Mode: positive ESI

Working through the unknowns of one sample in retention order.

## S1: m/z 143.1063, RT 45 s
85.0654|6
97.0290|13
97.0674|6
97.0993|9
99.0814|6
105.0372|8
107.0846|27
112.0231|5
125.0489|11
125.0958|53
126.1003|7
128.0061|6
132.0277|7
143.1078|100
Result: C8H15O2+; most likely C8H14O2 as [M+H]+. No structure assigned. A better scan would help confirm this.
Structure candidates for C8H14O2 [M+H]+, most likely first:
  gamma-Octanolactone, CCCCC1CCC(=O)O1 (0.20)
  5,7-dimethyloxepan-2-one, CC1CCC(=O)OC(C)C1 (0.04)
  4-butyloxolan-2-one, CCCCC1COC(=O)C1 (0.04)
  other (0.72)
Peak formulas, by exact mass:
  85.0654: C5H9O+ loss of C3H6O
  107.0846: C8H11+ loss of 2 H2O
  125.0958: C8H13O+ loss of H2O
  143.1078: C8H15O2+ precursor

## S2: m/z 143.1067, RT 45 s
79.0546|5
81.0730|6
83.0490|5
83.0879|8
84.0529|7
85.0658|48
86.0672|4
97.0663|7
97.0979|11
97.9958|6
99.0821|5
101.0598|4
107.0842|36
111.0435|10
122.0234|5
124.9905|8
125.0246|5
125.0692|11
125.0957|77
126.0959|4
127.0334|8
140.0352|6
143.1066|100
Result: Ion formula C8H15O2+; adduct and structure open. A better scan would help confirm this.

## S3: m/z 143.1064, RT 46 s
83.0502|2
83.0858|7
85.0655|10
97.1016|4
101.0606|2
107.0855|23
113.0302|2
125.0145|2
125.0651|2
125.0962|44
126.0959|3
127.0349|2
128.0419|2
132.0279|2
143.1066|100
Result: C8H15O2+; most likely C8H14O2 as [M+H]+. No structure assigned. A better scan would help confirm this.
Peak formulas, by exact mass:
  83.0858: C6H11+ loss of C2H4O2
  85.0655: C5H9O+ loss of C3H6O
  97.1016: C7H13+ loss of CH2O2
  107.0855: C8H11+ loss of 2 H2O
  125.0962: C8H13O+ loss of H2O
  143.1066: C8H15O2+ precursor
